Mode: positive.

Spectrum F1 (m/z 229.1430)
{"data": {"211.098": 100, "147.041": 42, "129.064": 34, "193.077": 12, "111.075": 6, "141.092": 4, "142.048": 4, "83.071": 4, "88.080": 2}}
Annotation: Best ion formula, uncertain: C12H21O4+. A better scan would help confirm this. Some main peaks are unassigned, so the spectrum may be mixed. Eluted at 5.8 min.

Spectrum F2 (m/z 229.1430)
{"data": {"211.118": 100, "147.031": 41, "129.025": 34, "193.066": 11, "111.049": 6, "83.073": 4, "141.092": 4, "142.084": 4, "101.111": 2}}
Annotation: Best ion formula, uncertain: C12H21O4+. A better scan would help confirm this. Some main peaks are unassigned, so the spectrum may be mixed. Eluted at 5.8 min.

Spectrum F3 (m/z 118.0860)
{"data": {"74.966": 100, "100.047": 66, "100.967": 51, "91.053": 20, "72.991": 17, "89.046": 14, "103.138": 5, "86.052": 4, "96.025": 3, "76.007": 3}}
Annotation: Best ion formula, uncertain: C5H12NO2+. Some main peaks are unassigned, so the spectrum may be mixed. Eluted at 5.9 min.

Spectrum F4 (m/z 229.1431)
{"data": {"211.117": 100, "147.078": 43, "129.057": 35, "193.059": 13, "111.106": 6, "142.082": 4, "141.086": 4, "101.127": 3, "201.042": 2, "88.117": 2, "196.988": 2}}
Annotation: Best ion formula, uncertain: C12H21O4+. A better scan would help confirm this. Some main peaks are unassigned, so the spectrum may be mixed. Eluted at 5.9 min.

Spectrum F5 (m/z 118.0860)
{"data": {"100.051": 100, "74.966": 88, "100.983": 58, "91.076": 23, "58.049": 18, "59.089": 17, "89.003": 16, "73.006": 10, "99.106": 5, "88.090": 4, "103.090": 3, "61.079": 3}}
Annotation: Best ion formula, uncertain: C5H12NO2+. Some main peaks are unassigned, so the spectrum may be mixed. Eluted at 5.9 min.

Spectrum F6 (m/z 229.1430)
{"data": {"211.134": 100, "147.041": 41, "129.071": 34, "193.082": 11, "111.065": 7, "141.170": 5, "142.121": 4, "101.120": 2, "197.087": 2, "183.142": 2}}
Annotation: Best ion formula, uncertain: C12H21O4+. A better scan would help confirm this. Confidence 0.61. Eluted at 5.9 min.
Annotated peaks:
  m/z 211.134 C12H19O3+ (H2O lost)
  m/z 129.071 C10H9+

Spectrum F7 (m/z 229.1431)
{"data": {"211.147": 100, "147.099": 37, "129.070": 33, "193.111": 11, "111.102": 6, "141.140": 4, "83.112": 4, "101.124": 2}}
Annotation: Best ion formula, uncertain: C12H21O4+. A better scan would help confirm this. Some main peaks are unassigned, so the spectrum may be mixed. Eluted at 5.8 min.

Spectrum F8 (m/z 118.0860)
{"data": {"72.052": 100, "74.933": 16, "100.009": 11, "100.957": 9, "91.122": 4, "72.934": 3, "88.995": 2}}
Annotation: Best ion formula, uncertain: C5H12NO2+. Some main peaks are unassigned, so the spectrum may be mixed. Eluted at 5.9 min.

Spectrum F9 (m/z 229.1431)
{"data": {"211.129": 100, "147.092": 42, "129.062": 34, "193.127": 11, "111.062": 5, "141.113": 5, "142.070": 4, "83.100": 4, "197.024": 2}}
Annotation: Best ion formula, uncertain: C12H21O4+. A better scan would help confirm this. Eluted at 5.9 min.

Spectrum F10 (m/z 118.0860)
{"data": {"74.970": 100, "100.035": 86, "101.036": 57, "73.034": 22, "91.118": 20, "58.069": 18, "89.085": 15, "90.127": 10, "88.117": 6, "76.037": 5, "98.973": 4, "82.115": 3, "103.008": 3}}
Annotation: Best ion formula, uncertain: C5H12NO2+. Some main peaks are unassigned, so the spectrum may be mixed. Eluted at 5.8 min.

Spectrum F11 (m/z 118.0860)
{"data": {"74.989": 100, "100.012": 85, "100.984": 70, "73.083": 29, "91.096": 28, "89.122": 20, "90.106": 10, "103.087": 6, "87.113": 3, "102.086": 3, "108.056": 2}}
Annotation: The ion is C5H12NO2+. A better scan would help confirm this. Some main peaks are unassigned, so the spectrum may be mixed. Eluted at 5.8 min.

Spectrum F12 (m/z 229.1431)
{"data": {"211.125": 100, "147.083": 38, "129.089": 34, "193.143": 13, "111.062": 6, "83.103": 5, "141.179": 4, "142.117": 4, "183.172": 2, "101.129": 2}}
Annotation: Best ion formula, uncertain: C12H21O4+. A better scan would help confirm this. Some main peaks are unassigned, so the spectrum may be mixed. Eluted at 5.9 min.

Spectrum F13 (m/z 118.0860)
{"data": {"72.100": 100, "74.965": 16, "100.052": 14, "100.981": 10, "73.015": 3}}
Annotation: Best ion formula, uncertain: C5H12NO2+. Some main peaks are unassigned, so the spectrum may be mixed. Eluted at 5.9 min.

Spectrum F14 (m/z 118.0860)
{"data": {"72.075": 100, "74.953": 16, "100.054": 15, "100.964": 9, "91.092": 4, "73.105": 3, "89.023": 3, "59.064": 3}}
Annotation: Best ion formula, uncertain: C5H12NO2+. Some main peaks are unassigned, so the spectrum may be mixed. Eluted at 5.8 min.

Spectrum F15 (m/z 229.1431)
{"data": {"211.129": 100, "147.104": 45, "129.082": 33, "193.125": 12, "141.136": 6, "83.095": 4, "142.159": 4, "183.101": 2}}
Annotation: Best ion formula, uncertain: C12H21O4+. A better scan would help confirm this. Eluted at 5.9 min.

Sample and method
Sample origin: Homo sapiens
MS platform: LTQ Orbitrap Velos (Thermo Scientific)
Study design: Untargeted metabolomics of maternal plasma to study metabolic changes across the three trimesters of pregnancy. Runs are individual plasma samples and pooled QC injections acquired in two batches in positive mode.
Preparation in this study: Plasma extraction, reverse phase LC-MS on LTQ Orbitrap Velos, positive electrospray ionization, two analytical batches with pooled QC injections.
Material: maternal plasma
Title: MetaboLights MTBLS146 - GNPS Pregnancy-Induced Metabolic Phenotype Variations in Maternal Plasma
Keywords: Homo sapiens
Repository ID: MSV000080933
